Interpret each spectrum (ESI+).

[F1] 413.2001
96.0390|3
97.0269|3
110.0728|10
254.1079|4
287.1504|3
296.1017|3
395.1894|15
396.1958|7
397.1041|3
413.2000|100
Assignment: Formula: undetermined. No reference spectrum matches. Eluted at 205 s.

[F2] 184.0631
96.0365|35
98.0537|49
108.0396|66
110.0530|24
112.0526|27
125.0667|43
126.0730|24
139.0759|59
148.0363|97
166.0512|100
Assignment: Neutral losses: H2O to 166.0512. Formula: undetermined. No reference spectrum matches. Eluted at 175 s.

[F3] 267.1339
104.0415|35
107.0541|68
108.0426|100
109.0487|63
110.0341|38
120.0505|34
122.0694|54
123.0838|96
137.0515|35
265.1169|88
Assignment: Fragments with one fitting formula: 109.0487 C3H9O4+. Formula: undetermined. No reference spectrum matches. Eluted at 128 s.

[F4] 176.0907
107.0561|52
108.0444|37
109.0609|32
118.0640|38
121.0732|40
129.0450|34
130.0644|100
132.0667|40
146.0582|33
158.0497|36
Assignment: Formula: undetermined. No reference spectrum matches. Eluted at 226 s.

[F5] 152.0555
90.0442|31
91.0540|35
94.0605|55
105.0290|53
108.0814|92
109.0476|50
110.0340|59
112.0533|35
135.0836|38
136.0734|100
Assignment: Fragments with one fitting formula: 110.0340 C4H4N3O+. Formula: undetermined. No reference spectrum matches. Eluted at 164 s.

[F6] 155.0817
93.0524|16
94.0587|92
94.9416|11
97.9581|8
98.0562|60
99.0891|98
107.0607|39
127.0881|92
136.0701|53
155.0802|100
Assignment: Ion formula probably C7H11N2O2+. Much of the strong signal is not assigned to this ion. Eluted at 175 s.

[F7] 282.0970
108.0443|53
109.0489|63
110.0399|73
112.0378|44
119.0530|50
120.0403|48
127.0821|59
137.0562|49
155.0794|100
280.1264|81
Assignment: Fragments with one fitting formula: 109.0489 C3H9O4+, 108.0443 C6H6NO+. Formula: undetermined. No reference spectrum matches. Eluted at 180 s.

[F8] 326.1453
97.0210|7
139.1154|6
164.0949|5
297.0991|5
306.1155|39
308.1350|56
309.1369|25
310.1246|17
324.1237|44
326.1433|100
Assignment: Formula: undetermined. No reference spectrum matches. Eluted at 201 s.

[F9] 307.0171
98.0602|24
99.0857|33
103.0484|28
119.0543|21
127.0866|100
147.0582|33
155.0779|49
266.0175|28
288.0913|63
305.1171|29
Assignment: Fragments with one fitting formula: 98.0602 C5H8NO+. Formula: undetermined. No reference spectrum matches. Eluted at 177 s.

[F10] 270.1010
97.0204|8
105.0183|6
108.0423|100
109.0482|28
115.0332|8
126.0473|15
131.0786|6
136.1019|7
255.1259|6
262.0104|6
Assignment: Fragments with one fitting formula: 105.0183 C3H5O4+. Formula: undetermined. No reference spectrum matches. Eluted at 153 s.

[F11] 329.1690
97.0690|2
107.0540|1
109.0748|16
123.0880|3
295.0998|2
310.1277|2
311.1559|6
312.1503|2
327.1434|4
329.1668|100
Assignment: Neutral losses: H2O to 311.1559. Fragments with one fitting formula: 109.0748 C6H9N2+. Formula candidates: C13H26N2NaO6+ 0.18; C19H25N2OS+ 0.13. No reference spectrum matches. Eluted at 227 s.

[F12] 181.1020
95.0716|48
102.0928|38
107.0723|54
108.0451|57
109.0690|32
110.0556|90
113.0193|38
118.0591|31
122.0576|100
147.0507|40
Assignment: Formula: undetermined. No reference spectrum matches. Eluted at 173 s.

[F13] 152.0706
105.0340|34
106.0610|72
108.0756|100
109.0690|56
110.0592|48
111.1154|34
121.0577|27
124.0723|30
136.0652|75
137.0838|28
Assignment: C8H10NO2+; most likely C8H9NO2 as [M+H]+. No structure assigned. Much of the strong signal is not assigned to this ion. Eluted at 124 s.

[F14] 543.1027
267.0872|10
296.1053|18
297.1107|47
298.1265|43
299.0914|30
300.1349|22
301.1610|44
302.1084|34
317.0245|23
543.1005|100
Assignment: Formula: undetermined. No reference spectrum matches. Eluted at 221 s.

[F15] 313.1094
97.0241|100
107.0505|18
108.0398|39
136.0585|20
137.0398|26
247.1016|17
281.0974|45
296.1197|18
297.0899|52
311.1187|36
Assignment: Formula: undetermined. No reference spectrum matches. Eluted at 132 s.

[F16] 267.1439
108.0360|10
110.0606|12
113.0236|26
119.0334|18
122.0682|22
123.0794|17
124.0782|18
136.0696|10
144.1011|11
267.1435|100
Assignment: Formula: undetermined. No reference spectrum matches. Eluted at 159 s.

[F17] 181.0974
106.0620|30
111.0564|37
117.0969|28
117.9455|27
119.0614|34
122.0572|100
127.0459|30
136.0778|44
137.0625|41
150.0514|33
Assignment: Ion formula probably C9H13N2O2+. Much of the strong signal is not assigned to this ion. Eluted at 178 s.

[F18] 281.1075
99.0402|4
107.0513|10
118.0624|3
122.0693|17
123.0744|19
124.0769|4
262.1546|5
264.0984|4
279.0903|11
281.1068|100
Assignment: Ion formula probably C12H17N4O2S+. Eluted at 227 s.

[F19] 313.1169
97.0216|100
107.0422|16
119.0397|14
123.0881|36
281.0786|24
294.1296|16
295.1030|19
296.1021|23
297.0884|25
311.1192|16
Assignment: Formula: undetermined. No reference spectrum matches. Eluted at 168 s.

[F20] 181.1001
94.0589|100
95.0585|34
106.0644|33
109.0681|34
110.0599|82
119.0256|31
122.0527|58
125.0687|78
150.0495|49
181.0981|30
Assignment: Formula: undetermined. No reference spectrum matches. Eluted at 129 s.

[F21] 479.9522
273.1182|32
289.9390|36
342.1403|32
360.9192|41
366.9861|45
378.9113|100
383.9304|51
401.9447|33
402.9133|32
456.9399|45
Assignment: Likely inorganic or metal-containing ion. Eluted at 107 s.

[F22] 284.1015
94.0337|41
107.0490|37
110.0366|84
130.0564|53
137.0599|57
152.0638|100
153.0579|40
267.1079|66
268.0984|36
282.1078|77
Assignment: Fragments with one fitting formula: 137.0599 C8H9O2+, 107.0490 C7H7O+. Formula: undetermined. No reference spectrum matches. Eluted at 165 s.

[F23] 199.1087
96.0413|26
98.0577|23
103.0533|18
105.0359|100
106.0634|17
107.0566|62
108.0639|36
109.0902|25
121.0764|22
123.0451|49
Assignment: Fragments with one fitting formula: 103.0533 C8H7+. Formula: undetermined. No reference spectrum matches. Eluted at 131 s.

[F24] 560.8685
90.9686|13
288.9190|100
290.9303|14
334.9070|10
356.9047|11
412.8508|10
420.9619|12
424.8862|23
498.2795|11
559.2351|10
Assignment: Likely inorganic or metal-containing ion. Eluted at 111 s.

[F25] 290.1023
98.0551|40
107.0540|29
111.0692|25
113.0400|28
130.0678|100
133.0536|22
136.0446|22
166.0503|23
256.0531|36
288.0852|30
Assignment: Formula: undetermined. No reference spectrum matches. Eluted at 222 s.

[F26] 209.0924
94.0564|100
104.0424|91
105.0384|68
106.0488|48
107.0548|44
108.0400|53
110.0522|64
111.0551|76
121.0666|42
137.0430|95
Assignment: Ion formula probably C10H13N2O3+. Much of the strong signal is not assigned to this ion. Eluted at 179 s.

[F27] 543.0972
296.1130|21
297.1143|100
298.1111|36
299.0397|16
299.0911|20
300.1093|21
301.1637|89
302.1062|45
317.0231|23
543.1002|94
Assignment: Formula: undetermined. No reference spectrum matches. Eluted at 217 s.

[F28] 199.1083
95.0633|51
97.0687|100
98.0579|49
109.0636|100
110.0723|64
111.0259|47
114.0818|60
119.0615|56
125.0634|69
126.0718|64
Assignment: C9H15N2O3+; most likely C9H14N2O3 as [M+H]+. No structure assigned. Much of the strong signal is not assigned to this ion. Eluted at 182 s.

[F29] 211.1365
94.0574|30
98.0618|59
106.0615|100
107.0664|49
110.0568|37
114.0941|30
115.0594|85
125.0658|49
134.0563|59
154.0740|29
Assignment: Formula: undetermined. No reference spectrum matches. Eluted at 188 s.

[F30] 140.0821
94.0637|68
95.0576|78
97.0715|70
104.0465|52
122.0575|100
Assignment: C6H10N3O+; most likely C6H9N3O as [M+H]+. No structure assigned. Much of the strong signal is not assigned to this ion. Eluted at 119 s.

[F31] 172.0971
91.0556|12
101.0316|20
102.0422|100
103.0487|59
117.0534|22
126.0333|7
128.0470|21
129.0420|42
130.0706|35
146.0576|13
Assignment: The ion is C8H14NO3+. Much of the strong signal is not assigned to this ion. Eluted at 185 s.

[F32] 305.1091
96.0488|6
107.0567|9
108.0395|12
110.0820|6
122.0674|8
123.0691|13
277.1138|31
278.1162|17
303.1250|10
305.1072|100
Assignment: Formula: undetermined. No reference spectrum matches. Eluted at 128 s.

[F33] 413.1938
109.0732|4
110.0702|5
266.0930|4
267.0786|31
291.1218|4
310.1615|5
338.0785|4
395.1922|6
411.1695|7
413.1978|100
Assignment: Fragments with one fitting formula: 110.0702 C5H8N3+. Formula: undetermined. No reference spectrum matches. Eluted at 197 s.

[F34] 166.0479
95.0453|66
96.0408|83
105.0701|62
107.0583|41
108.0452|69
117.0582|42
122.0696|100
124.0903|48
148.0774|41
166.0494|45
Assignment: Formula: undetermined. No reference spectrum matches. Eluted at 133 s.

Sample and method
Species: Microbacteriaceae
Instrument: micrOTOF-Q II
Insecticidal activity class: C
Method: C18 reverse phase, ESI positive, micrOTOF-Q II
Medium: A1 liquid medium
Setting: marine, Antarctica
Extract: ethyl acetate
Material: bacterial culture extract
Dataset: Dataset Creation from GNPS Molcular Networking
Keywords: Marine, Bacteria
Accession: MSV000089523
